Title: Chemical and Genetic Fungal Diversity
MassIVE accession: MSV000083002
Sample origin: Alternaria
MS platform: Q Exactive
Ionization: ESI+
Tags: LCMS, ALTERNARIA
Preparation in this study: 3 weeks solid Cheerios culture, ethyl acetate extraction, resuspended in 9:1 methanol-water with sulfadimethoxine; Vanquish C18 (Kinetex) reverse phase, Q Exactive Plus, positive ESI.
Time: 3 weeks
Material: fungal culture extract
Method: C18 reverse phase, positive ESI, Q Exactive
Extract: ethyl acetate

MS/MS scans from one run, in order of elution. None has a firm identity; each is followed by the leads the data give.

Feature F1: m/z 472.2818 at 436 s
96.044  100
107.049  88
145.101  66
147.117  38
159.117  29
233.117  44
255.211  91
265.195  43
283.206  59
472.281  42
By mass alone: 159.117 C12H15+, 145.101 C11H13+, 107.049 C7H7O+, 96.044 C5H6NO+. Candidate ion formulas, none certain: C24H43NO6P+, score 0.45.

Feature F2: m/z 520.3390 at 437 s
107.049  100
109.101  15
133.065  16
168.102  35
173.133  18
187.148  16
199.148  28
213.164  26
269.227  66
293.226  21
By mass alone: 173.133 C13H17+, 109.101 C8H13+, 107.049 C7H7O+. Candidate ion formulas, none certain: C26H51NO7P+, score 0.34.

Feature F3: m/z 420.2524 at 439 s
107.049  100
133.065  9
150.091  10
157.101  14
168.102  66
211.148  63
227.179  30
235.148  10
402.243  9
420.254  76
Candidate ion formulas, none certain: C27H34NO3+, score 0.81; C19H38N3O5S+, score 0.19. If right, neutral C27H33NO3, [M+H]+. Assuming C27H34NO3+: main product ions: 402.243 C27H32NO2+, 235.148 C18H19+, 227.179 C17H23+, 211.148 C16H19+, 168.102 C9H14NO2+, 157.101 C12H13+, 150.091 C9H12NO+, 133.065 C9H9O+, 107.049 C7H7O+.

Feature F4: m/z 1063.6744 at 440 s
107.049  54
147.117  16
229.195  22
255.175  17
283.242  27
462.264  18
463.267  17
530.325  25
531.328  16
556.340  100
By mass alone: 107.049 C7H7O+.

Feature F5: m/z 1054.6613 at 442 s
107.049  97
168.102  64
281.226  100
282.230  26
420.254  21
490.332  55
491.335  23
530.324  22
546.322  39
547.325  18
By mass alone: 107.049 C7H7O+.

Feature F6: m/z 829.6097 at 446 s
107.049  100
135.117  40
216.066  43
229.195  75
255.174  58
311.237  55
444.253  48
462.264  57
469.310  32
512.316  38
By mass alone: 107.049 C7H7O+.

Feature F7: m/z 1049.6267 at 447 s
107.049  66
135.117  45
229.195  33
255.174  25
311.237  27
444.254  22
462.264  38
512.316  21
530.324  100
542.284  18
By mass alone: 107.049 C7H7O+.

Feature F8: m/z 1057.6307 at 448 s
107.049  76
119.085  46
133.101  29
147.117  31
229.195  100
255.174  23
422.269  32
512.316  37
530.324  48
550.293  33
By mass alone: 119.085 C9H11+, 107.049 C7H7O+.

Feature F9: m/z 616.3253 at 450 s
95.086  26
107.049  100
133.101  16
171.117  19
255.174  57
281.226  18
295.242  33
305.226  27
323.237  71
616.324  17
By mass alone: 171.117 C13H15+, 107.049 C7H7O+, 95.086 C7H11+. Candidate ion formulas, none certain: C37H46NO7+, score 0.34.

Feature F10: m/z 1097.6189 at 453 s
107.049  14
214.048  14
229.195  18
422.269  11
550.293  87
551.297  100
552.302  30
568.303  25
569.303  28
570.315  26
By mass alone: 107.049 C7H7O+.

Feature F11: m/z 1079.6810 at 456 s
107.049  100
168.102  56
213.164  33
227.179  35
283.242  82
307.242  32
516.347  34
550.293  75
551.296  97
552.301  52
By mass alone: 107.049 C7H7O+.

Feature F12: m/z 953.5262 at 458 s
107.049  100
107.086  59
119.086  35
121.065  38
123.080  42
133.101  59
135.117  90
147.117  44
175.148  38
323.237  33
By mass alone: 123.080 C8H11O+, 121.065 C8H9O+, 119.086 C9H11+, 107.086 C8H11+, 107.049 C7H7O+.

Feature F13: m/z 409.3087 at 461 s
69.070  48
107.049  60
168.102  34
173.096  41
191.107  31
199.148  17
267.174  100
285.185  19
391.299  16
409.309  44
Tentative composition C28H41O2+. A better scan would help confirm this. (p = 0.67).
Annotated peaks: 409.309 = precursor; 391.299 = C28H39O+ loss of H2O; 285.185 = C19H25O2+ loss of C9H16; 267.174 = C19H23O+ loss of C9H18O; 199.148 = C15H19+; 191.107 = C12H15O2+; 173.096 = C12H13O+; 107.049 = C7H7O+; 69.070 = C5H9+

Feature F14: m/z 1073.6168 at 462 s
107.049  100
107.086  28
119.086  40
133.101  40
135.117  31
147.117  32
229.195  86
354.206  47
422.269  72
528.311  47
By mass alone: 119.086 C9H11+, 107.086 C8H11+, 107.049 C7H7O+.

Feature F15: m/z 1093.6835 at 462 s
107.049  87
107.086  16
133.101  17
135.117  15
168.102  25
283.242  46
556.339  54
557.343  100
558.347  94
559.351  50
By mass alone: 107.086 C8H11+, 107.049 C7H7O+.

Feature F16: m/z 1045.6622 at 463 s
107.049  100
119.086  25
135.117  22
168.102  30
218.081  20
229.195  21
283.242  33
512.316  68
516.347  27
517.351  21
By mass alone: 119.086 C9H11+, 107.049 C7H7O+.

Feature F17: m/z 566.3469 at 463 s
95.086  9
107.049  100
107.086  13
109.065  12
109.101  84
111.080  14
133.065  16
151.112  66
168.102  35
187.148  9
Tentative composition C34H48NO6+. (p = 0.56).
Annotated peaks: 187.148 = C14H19+; 168.102 = C9H14NO2+; 151.112 = C10H15O+; 133.065 = C9H9O+; 111.080 = C7H11O+; 109.101 = C8H13+; 109.065 = C7H9O+; 107.086 = C8H11+; 107.049 = C7H7O+; 95.086 = C7H11+

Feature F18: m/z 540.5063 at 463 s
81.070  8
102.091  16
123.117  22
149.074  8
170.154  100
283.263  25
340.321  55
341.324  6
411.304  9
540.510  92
By mass alone: 170.154 C10H20NO+, 123.117 C9H15+, 102.091 C5H12NO+, 81.070 C6H9+.

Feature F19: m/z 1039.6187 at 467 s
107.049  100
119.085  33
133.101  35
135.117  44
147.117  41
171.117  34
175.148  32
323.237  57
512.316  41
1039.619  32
By mass alone: 171.117 C13H15+, 119.085 C9H11+, 107.049 C7H7O+.

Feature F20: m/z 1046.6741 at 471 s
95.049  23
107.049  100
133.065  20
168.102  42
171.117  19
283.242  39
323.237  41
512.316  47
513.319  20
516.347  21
By mass alone: 171.117 C13H15+, 107.049 C7H7O+, 95.049 C6H7O+.

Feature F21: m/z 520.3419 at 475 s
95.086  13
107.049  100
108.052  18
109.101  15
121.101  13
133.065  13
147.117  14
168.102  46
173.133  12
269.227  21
Candidate ion formulas, none certain: C33H46NO4+, score 0.85. Assuming C33H46NO4+: peaks explained: 269.227 C20H29+, 173.133 C13H17+, 168.102 C9H14NO2+, 133.065 C9H9O+, 109.101 C8H13+, 107.049 C7H7O+, 95.086 C7H11+.

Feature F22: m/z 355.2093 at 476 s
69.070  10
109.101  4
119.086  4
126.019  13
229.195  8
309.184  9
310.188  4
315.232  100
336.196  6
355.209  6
By mass alone: 126.019 C5H4NO3+, 69.070 C5H9+.

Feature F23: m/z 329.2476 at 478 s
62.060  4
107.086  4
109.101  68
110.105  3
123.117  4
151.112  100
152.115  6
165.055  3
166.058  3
Tentative composition C22H33O2+. (p = 0.87).
Annotated peaks: 151.112 = C10H15O+ loss of C12H18O; 109.101 = C8H13+; 107.086 = C8H11+

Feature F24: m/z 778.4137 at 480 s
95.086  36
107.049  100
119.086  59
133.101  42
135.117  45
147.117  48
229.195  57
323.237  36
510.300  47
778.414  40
By mass alone: 119.086 C9H11+, 107.049 C7H7O+, 95.086 C7H11+.

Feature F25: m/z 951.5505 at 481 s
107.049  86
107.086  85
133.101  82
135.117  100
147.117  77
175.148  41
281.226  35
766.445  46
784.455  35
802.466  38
By mass alone: 107.086 C8H11+, 107.049 C7H7O+.

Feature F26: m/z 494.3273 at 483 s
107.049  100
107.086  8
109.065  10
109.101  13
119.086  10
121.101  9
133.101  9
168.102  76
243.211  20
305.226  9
Likely formula C31H43NO4 ([M+H]+, ion C31H44NO4+). (p = 0.76).
Annotated peaks: 305.226 = C23H29+ loss of C8H15NO4; 243.211 = C18H27+; 168.102 = C9H14NO2+; 119.086 = C9H11+; 109.101 = C8H13+; 109.065 = C7H9O+; 107.086 = C8H11+; 107.049 = C7H7O+

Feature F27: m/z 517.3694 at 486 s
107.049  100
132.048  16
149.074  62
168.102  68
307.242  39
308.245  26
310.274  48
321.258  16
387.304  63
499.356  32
By mass alone: 107.049 C7H7O+.

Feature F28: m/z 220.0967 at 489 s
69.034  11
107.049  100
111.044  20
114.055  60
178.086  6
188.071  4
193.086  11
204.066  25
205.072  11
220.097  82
Tentative composition C12H14NO3+. (p = 0.74).
Annotated peaks: 220.097 = precursor; 204.066 = C11H10NO3+ loss of CH4; 193.086 = C11H13O3+ loss of HCN; 188.071 = C11H10NO2+ loss of CH4O; 178.086 = C10H12NO2+ loss of C2H2O; 114.055 = C5H8NO2+ loss of C7H6O; 111.044 = C6H7O2+ loss of C6H7NO; 107.049 = C7H7O+ loss of C5H7NO2; 69.034 = C4H5O+ loss of C8H9NO2

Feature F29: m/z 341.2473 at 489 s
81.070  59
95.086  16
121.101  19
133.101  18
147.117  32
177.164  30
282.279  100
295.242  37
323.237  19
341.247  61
Composition C23H33O2+; not identified further. (p = 1.00).
Annotated peaks: 341.247 = precursor; 323.237 = C23H31O+ loss of H2O; 295.242 = C22H31+ loss of CH2O2; 177.164 = C13H21+ loss of C10H12O2; 95.086 = C7H11+; 81.070 = C6H9+

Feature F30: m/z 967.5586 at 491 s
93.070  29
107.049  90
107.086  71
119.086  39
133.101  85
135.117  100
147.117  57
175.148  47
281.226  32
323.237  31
By mass alone: 119.086 C9H11+, 107.086 C8H11+, 107.049 C7H7O+, 93.070 C7H9+.

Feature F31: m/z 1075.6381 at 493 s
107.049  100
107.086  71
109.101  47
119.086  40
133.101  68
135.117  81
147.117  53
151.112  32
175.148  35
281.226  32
By mass alone: 151.112 C10H15O+, 119.086 C9H11+, 109.101 C8H13+, 107.086 C8H11+, 107.049 C7H7O+.

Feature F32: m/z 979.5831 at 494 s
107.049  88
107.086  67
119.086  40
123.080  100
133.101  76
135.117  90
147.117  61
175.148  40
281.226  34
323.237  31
By mass alone: 123.080 C8H11O+, 119.086 C9H11+, 107.086 C8H11+, 107.049 C7H7O+.

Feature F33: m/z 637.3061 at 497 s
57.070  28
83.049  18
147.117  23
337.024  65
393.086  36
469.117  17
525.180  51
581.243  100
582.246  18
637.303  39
Tentative composition C33H51O8P2+. (p = 0.58).
Structure candidates for C33H50O8P2 [M+H]+, most likely first: CC(C)(C)c1ccc(OP2(=O)OCC3(CO2)COP(=O)(Oc2ccc(C(C)(C)C)cc2C(C)(C)C)OC3)c(C(C)(C)C)c1, p=47%; not listed, p=53%
Annotated peaks: 637.303 = precursor; 581.243 = C29H43O8P2+ loss of C4H8; 525.180 = C25H35O8P2+ loss of C8H16; 469.117 = C21H27O8P2+ loss of C12H24; 393.086 = C15H23O8P2+; 337.024 = C11H15O8P2+; 83.049 = C5H7O+; 57.070 = C4H9+

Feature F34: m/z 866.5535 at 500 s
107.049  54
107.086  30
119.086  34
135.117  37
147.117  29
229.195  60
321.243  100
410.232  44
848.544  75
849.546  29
Losses from the precursor: H2O to 848.544. By mass alone: 119.086 C9H11+, 107.086 C8H11+, 107.049 C7H7O+.
